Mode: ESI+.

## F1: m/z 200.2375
116.144|85 = C7H18N+ (C6H12 lost)
116.146|75
200.236|243 = C13H30N+ precursor
200.238|999 = C13H30N+ precursor
200.241|811
Result: Ion formula probably C13H30N+. Estimated probability 0.66.

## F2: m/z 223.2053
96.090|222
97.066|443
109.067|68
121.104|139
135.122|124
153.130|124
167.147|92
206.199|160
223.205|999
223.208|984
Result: Ion formula probably C15H27O+. A better scan would help confirm this.

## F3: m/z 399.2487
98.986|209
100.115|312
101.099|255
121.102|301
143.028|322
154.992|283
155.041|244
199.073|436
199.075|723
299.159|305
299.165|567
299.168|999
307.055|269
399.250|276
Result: Ion formula probably C18H40O7P+. Some main peaks are unassigned, so the spectrum may be mixed.

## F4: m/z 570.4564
133.087|55
133.089|149
177.115|98
221.142|55
371.228|541 = C16H35O9+
371.231|787 = C16H35O9+
372.227|58
372.233|104
372.236|74
553.431|123 = C29H61O9+ (NH3 lost)
553.435|85 = C29H61O9+ (NH3 lost)
554.435|119
570.456|642 = C29H64NO9+ precursor
570.460|999 = C29H64NO9+ precursor
Result: Ion formula probably C29H64NO9+. The call may need more than this one scan. Estimated probability 0.55.
Ranked candidates for C29H60O9 [M+NH4]+: 19% CCCCCCCCCCCCCOCCOCCOCCOCCOCCOCCOCCOCCO | 7% CCCCCCCCCCCC(C)OCCOCCOCCOCCOCCOCCOCCOCCO | 74% something else

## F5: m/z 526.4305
133.085|34
133.089|99
177.115|70
327.202|999 = C14H31O8+
328.197|39
328.206|192
509.405|50 = C27H57O8+ (NH3 lost)
509.412|47
510.415|32
526.437|274 = C27H60NO8+ precursor
Result: Ion formula probably C27H60NO8+. Another ion of the same compound would help confirm this. Estimated probability 0.83.

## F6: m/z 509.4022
98.981|359
133.087|804
142.019|127
177.113|390
178.121|277
239.150|254 = C10H23O6+
283.176|291 = C12H27O7+
327.202|999 = C14H31O8+
327.210|281
327.213|281
447.121|45
465.375|50 = C25H53O7+ (C2H4O lost)
495.386|227 = C26H55O8+ (CH2 lost)
Result: C27H57O8+; most likely C27H56O8 as [M+H]+. No structure assigned. Estimated probability 0.78.
Ranked candidates for C27H56O8 [M+H]+: 10% CCCCC(CCCC)(CCCC)OCCOCCOCCOCCOCCOCCOCCO | 8% CCCCCCCCCCCC(C)OCCOCCOCCOCCOCCOCCOCCO (in silico) | 6% CCCCCCCC(CCCCC)OCCOCCOCCOCCOCCOCCOCCO | 76% something else

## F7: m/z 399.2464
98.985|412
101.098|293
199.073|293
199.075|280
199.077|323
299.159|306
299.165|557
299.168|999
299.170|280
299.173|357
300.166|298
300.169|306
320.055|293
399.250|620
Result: Ion formula probably C18H40O7P+. A better scan would help confirm this. Some main peaks are unassigned, so the spectrum may be mixed.

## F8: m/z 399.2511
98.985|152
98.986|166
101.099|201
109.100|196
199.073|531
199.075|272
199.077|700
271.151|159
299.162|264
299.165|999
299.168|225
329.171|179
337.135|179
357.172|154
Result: Ion formula probably C18H40O7P+. Some main peaks are unassigned, so the spectrum may be mixed.

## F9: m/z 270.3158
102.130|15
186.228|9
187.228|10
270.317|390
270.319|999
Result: Ion formula probably C18H40N+. A better scan would help confirm this.

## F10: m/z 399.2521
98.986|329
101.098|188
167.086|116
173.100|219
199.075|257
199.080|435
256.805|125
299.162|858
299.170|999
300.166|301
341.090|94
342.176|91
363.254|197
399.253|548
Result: Ion formula probably C18H40O7P+.

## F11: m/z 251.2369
95.087|233 = C7H11+
97.063|207 = C6H9O+
97.066|164 = C6H9O+
97.104|160
105.070|401 = C8H9+
109.065|162 = C7H9O+
109.103|183
111.081|173 = C7H11O+
123.081|165 = C8H11O+
155.183|156
210.196|158
251.234|385 = C17H31O+ precursor
251.237|312 = C17H31O+ precursor
251.239|999 = C17H31O+ precursor
Result: Ion formula probably C17H31O+. Estimated probability 0.62.
Ranked candidates for C17H30O [M+H]+: 7% 3-butyl-5-methyl-2,5-dipropylcyclohex-2-en-1-one, CCCCC1=C(CCC)C(=O)CC(C)(CCC)C1 | 5% CCCC1=C(CC)C(=O)CC(C)(CCC(C)C)C1 | 4% 12-(2-Cyclopenten-1-yl)-2-dodecanone, CC(=O)CCCCCCCCCCC1C=CCC1 | 84% something else

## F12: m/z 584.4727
107.074|48
133.087|127
133.089|108
156.892|52
175.097|47 = C8H15O4+
177.113|52 = C8H17O4+
371.228|383 = C16H35O9+
371.231|768 = C16H35O9+
371.234|264
372.227|187
372.236|74
584.472|835 = C30H66NO9+ precursor
584.476|226 = C30H66NO9+ precursor
584.480|999 = C30H66NO9+ precursor
Result: Ion formula probably C30H66NO9+. Estimated probability 0.57.
Ranked candidates for C30H62O9 [M+NH4]+: 38% CCCCCCCCCCCCCCOCCOCCOCCOCCOCCOCCOCCOCCO | 62% something else

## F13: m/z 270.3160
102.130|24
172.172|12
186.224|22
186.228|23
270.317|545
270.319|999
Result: Ion formula probably C18H40N+.

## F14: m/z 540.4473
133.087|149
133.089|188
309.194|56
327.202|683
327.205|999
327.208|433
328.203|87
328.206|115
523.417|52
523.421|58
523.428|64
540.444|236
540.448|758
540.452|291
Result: Ion formula probably C28H62NO8+.

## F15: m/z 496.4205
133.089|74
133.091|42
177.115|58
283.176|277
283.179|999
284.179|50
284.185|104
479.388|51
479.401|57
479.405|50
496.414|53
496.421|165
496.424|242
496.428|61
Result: Ion formula probably C26H58NO7+. A better scan would help confirm this. Some main peaks are unassigned, so the spectrum may be mixed.

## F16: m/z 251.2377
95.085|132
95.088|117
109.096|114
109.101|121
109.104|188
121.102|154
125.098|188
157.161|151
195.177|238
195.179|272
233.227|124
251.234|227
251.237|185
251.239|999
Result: Ion formula probably C17H31O+. A better scan would help confirm this.

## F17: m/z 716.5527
117.093|185
133.080|151
221.142|137
329.306|148 = C20H41O3+
505.415|100
699.524|197 = C36H75O12+ (NH3 lost)
700.536|84
716.553|999 = C36H78NO12+ precursor
716.562|811
Result: Ion formula probably C36H78NO12+. The call may need more than this one scan. Estimated probability 0.61.

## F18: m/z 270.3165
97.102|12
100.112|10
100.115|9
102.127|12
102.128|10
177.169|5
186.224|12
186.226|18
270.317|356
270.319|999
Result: Ion formula probably C18H40N+.

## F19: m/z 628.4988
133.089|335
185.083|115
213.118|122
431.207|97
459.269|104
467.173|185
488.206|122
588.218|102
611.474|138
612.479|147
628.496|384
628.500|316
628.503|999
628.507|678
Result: Ion formula probably C32H70NO10+. A better scan would help confirm this.

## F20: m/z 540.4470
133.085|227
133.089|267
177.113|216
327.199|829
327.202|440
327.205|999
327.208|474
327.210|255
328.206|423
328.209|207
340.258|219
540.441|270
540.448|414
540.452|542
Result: Ion formula probably C28H62NO8+.

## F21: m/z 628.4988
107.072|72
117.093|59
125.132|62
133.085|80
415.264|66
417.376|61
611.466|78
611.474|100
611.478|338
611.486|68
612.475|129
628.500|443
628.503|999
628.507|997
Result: Ion formula probably C32H70NO10+. A better scan would help confirm this.

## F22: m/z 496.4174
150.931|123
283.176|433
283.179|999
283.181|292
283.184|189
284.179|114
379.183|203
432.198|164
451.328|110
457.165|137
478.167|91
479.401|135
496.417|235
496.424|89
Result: Ion formula probably C26H58NO7+. A better scan would help confirm this. Some main peaks are unassigned, so the spectrum may be mixed.

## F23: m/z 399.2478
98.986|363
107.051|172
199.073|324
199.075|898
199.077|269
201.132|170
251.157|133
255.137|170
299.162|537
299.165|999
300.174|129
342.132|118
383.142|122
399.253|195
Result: Ion formula probably C18H40O7P+.

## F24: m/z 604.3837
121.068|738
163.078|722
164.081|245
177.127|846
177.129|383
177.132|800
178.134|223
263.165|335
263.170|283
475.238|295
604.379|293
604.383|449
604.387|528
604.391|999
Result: Ion formula probably C34H54NO8+.

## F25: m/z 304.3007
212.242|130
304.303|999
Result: Ion formula probably C21H38N+.

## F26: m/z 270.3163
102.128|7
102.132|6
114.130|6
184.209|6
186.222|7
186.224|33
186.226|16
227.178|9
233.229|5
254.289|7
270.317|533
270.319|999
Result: Ion formula probably C18H40N+.

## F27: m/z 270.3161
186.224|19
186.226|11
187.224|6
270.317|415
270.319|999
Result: Ion formula probably C18H40N+.

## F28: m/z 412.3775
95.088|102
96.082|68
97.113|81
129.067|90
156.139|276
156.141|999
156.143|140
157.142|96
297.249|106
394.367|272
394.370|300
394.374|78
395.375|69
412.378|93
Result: Ion formula probably C25H50NO3+. Some main peaks are unassigned, so the spectrum may be mixed.

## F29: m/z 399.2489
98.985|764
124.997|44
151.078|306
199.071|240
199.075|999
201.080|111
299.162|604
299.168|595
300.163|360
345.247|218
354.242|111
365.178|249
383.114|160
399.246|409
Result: Ion formula probably C18H40O7P+.

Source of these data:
Listed for the study as a whole: Penicillium atramentosum, Vibrio cholerae O1 biovar El Tor
Acquired on: timsTOF fleX
Preparation in this study: LC-TIMS-MS/MS and MALDI-TIMS-qTOF imaging on a timsTOF fleX; samples at 1 mg/mL in methanol.
Sample: method: timsTOF fleX
Data set: TIMSCONVERT Raw Data LC-TIMS-MS/MS MALDI-TIMS-qTOF-DD MAALDI-TIMS-qTOF-IMS
